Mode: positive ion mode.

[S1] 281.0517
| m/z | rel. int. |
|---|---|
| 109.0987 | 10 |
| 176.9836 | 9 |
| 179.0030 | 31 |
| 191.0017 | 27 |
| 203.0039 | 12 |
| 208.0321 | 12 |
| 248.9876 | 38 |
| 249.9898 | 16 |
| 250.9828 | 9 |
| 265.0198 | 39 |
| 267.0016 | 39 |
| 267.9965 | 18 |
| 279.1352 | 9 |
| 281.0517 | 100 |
Mass differences fit C6H6 to 203.0039. No confident formula. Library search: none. RT = 5.6 min

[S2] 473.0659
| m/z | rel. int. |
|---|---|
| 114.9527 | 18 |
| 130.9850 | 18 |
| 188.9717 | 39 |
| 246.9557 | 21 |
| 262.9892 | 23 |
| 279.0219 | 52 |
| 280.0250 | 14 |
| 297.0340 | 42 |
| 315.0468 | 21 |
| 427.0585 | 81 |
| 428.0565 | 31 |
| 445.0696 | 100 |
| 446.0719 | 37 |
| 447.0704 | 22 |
Mass differences fit CO to 445.0696, CH2O2 to 427.0585, C6H8O6 to 297.0340. Candidate ion formulas, none certain: C21H17N2O9S+, score 0.25. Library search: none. RT = 5.5 min

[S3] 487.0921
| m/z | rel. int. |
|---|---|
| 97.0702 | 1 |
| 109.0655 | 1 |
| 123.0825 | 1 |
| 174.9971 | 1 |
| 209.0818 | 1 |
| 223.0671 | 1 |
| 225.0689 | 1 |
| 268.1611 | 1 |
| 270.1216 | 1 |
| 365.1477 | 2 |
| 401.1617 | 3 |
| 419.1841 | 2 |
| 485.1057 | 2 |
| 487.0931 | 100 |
Low-mass fragments fit 109.0655 C7H9O+. No confident formula. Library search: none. RT = 5.2 min

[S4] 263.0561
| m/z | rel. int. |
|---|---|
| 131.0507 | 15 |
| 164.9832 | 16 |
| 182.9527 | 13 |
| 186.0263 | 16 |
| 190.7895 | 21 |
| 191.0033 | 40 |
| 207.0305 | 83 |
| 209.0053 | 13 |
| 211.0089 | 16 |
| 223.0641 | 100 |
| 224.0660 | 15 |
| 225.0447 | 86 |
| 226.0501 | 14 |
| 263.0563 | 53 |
Reads as siloxane background ion. A better scan would help confirm this. Confidence 0.92. RT = 5.3 min

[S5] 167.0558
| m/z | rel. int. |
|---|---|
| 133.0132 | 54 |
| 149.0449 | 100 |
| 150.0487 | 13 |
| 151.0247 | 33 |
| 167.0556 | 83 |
Ion formula probably C5H11O6+. Another ion of the same compound would help confirm this. Confidence 0.87. RT = 5.4 min.
Assigned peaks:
- 167.0556 = C5H11O6+ (precursor)
- 151.0247 = C4H7O6+ loss of CH4
- 149.0449 = C5H9O5+ loss of H2O
- 133.0132 = C4H5O5+ loss of CH6O

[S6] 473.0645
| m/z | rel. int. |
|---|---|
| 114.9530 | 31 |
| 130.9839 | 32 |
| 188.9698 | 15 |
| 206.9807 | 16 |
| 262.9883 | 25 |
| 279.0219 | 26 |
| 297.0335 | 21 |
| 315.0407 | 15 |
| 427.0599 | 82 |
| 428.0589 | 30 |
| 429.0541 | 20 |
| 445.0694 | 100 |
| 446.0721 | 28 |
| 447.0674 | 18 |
Mass differences fit CO to 445.0694, CH2O2 to 427.0599, C6H8O6 to 297.0335. No confident formula. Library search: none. RT = 5.5 min

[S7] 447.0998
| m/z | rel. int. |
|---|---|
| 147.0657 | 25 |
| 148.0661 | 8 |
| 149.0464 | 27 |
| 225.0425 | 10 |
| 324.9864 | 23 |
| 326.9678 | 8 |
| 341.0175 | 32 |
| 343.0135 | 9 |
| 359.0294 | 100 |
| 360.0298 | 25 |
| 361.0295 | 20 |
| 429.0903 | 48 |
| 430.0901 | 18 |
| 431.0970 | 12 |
Reads as siloxane background ion. Confidence 0.95. RT = 5.3 min

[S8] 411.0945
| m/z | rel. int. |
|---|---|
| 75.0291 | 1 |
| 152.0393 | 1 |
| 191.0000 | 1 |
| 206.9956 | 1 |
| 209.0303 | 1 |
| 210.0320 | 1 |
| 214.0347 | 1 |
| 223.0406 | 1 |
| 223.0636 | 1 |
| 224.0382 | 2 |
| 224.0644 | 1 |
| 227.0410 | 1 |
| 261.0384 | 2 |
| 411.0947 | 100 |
Ion formula probably C20H15F3N2NaO3+. Another ion of the same compound would help confirm this. Confidence 0.75. RT = 5.4 min.
Assigned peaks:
- 411.0947 = C20H15F3N2NaO3+ (precursor)
- 223.0636 = C12H9FN2Na+ loss of C8H6F2O3
- 209.0303 = C8H5F3N2Na+
- 191.0000 = C7H3FNNaO3+•

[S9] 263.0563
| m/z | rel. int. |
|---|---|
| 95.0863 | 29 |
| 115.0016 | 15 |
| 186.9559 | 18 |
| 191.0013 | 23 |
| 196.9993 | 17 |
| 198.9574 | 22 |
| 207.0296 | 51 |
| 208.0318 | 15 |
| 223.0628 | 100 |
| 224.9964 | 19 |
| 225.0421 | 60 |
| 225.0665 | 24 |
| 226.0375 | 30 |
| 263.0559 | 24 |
Reads as siloxane background ion. A better scan would help confirm this. Confidence 0.93. RT = 5.3 min

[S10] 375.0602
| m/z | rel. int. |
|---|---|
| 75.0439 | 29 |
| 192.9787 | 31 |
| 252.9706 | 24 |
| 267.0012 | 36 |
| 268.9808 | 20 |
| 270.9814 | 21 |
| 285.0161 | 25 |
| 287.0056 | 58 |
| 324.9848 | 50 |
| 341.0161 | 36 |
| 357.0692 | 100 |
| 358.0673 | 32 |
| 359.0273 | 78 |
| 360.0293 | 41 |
Low-mass fragments fit 75.0439 C3H7O2+. No confident formula. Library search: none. RT = 5.4 min

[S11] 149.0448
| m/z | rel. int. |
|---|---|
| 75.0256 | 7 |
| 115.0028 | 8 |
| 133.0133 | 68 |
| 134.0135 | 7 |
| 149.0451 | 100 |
Ion formula C5H9O5+; adduct and structure open. A better scan would help confirm this. Confidence 0.92. RT = 5.4 min.
Assigned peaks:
- 149.0451 = C5H9O5+ (precursor)
- 133.0133 = C4H5O5+ loss of CH4
- 115.0028 = C4H3O4+ loss of CH6O

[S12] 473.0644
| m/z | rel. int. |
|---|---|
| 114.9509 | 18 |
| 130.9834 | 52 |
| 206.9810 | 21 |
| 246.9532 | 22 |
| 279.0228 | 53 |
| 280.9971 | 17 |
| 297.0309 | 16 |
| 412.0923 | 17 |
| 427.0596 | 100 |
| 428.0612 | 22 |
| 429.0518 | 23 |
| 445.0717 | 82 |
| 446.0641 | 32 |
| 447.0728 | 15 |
Mass differences fit CH2O2 to 427.0596, C6H8O6 to 297.0309. No confident formula. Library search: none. RT = 5.5 min

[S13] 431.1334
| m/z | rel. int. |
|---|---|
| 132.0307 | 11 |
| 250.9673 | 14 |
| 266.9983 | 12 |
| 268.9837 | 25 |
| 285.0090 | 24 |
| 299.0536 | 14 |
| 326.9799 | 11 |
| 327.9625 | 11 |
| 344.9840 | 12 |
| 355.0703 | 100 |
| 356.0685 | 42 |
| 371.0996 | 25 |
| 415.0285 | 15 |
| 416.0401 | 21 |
No confident formula. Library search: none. RT = 5.5 min

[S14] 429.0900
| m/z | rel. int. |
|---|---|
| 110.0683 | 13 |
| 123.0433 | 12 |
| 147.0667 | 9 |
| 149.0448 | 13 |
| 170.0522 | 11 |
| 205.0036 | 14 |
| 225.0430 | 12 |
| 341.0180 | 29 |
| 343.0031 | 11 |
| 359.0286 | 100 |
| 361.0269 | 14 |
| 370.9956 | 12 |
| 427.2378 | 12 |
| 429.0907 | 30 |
Mass differences fit C5H8 to 361.0269. No confident formula. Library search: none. RT = 5.3 min

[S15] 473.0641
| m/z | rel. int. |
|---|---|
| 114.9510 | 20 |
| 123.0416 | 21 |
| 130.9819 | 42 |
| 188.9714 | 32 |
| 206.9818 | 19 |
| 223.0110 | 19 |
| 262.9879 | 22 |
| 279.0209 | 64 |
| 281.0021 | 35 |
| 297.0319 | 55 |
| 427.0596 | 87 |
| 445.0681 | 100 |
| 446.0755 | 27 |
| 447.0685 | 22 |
Mass differences fit CO to 445.0681, CH2O2 to 427.0596, C6H8O6 to 297.0319. No confident formula. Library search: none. RT = 5.5 min

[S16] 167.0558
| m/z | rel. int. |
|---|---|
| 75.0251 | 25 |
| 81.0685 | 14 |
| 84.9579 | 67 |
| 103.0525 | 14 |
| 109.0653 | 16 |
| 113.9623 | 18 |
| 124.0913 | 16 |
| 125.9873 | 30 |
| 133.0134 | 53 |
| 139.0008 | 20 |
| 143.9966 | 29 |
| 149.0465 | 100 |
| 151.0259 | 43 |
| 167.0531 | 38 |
Ion formula probably C6H15OS2+. Another ion of the same compound would help confirm this. RT = 5.5 min

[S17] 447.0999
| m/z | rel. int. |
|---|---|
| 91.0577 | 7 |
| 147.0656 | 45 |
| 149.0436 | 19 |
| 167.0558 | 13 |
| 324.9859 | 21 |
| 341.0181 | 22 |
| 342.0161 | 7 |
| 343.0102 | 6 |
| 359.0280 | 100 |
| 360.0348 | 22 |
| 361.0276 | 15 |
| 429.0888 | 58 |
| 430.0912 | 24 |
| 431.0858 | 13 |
Reads as siloxane background ion. Confidence 0.95. RT = 5.4 min

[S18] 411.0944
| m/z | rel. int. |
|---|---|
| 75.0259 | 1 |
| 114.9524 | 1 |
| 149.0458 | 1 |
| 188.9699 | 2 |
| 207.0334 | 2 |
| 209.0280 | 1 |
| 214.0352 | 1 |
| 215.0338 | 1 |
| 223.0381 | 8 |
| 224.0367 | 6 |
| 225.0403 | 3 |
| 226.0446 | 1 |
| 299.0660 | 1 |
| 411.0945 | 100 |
Reads as metal adduct ion. Confidence 0.54. RT = 5.5 min

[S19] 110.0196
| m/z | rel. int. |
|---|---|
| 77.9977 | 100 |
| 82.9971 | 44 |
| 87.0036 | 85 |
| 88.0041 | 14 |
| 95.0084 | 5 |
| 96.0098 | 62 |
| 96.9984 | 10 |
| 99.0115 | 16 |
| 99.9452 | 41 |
Probably not a sample metabolite as such: magnesium adduct ion, MgC2H7O2Na+. Confidence 0.81. RT = 5.3 min

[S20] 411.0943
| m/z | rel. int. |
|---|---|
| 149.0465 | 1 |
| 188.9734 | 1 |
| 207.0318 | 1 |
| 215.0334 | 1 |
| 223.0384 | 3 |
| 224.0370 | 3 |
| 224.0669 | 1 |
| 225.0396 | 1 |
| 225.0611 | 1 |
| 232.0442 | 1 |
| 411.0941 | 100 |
Ion formula probably C20H15F3N2NaO3+. Another ion of the same compound would help confirm this. Confidence 0.77. RT = 5.5 min.
Assigned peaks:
- 411.0941 = C20H15F3N2NaO3+ (precursor)
- 225.0611 = C9H9F3N2Na+ loss of C11H6O3
- 224.0669 = C10H10F3NNa+ loss of C10H5NO3
- 149.0465 = C8H7NO2+•

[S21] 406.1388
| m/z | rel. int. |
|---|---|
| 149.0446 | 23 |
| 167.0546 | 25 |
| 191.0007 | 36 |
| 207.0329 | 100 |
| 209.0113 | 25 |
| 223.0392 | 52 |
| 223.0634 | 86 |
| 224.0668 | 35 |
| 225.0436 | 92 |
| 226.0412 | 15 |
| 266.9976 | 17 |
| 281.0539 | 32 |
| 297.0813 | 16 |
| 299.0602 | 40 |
No confident formula. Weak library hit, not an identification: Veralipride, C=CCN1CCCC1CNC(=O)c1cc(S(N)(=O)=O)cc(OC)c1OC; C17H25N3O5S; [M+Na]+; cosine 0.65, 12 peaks. RT = 5.5 min

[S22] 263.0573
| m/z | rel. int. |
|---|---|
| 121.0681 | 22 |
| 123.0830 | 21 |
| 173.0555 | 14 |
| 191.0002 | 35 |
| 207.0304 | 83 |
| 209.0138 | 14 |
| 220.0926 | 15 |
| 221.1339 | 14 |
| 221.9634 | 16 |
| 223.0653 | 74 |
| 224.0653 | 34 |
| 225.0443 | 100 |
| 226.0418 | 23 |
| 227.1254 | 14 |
Reads as siloxane background ion. A better scan would help confirm this. Confidence 0.93. RT = 5.3 min

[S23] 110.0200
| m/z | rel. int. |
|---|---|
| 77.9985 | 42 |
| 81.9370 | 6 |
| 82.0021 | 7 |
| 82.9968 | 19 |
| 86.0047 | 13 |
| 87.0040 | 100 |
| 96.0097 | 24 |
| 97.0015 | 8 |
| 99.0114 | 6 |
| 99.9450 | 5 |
Probably not a sample metabolite as such: magnesium adduct ion, MgC2H7O2Na+. A better scan would help confirm this. Confidence 0.80. RT = 5.3 min

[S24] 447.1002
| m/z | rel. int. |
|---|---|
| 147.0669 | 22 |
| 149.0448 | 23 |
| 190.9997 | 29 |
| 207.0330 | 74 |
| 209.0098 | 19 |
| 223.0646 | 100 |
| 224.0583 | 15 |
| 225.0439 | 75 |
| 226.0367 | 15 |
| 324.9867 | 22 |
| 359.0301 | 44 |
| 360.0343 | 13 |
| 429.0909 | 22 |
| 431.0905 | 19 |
Reads as siloxane background ion. Confidence 0.95. RT = 5.2 min

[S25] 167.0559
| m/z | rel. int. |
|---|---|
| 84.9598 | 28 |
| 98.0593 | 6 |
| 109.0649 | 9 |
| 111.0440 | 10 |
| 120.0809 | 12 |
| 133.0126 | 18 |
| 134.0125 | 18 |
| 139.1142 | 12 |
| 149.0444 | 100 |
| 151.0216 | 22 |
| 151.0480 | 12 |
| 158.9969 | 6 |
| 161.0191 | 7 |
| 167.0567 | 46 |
Mass differences fit H2O to 149.0444. No confident formula. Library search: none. RT = 5.5 min

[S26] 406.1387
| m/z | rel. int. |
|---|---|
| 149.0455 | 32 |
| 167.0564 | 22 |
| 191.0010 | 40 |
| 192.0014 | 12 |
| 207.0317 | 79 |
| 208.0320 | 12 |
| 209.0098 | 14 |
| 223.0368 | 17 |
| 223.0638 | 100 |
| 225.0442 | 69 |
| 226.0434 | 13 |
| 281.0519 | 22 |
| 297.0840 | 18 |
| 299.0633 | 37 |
No confident formula. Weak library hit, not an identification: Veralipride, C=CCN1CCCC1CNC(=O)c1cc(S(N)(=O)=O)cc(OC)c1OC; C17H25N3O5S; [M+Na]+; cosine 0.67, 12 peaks. RT = 5.6 min

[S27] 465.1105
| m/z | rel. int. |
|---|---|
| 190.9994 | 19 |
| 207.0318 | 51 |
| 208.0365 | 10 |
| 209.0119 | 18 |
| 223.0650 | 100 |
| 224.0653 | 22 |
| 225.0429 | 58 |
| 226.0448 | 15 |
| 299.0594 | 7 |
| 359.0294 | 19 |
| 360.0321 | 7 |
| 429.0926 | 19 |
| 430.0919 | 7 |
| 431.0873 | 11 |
Reads as siloxane background ion. Confidence 0.95. RT = 5.2 min

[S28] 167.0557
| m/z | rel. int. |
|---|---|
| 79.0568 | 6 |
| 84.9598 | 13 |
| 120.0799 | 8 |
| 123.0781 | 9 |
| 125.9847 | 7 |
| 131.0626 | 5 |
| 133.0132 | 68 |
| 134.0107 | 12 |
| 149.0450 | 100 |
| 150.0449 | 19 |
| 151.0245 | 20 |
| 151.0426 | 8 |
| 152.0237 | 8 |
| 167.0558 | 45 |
Ion formula probably C6H15OS2+. Another ion of the same compound would help confirm this. Confidence 0.88. RT = 5.5 min.
Assigned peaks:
- 167.0558 = C6H15OS2+ (precursor)
- 151.0245 = C5H11OS2+ loss of CH4
- 149.0450 = C6H13S2+ loss of H2O

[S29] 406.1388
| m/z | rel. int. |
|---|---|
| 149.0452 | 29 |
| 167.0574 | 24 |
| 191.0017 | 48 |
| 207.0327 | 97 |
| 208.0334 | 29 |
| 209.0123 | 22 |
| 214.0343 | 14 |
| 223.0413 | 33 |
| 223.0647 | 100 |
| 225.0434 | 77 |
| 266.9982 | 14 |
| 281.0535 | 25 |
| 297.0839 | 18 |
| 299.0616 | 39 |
No confident formula. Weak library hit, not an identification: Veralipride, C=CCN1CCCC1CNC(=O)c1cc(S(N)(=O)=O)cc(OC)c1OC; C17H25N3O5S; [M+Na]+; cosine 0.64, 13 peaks. RT = 5.5 min

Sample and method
Species: Eggerthella lenta
Instrument: maXis
Study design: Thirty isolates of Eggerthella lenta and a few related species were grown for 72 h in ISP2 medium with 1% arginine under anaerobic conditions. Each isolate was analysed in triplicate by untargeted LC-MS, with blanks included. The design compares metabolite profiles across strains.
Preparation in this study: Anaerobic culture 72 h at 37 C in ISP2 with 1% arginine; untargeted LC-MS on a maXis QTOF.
Method: maXis
Setting: anaerobic, 37 C
Strain: A2
Medium: ISP2 with 1% arginine
Time: 72 h
Title: UCSF E lenta cultures of 30 isolates
Tags: culture
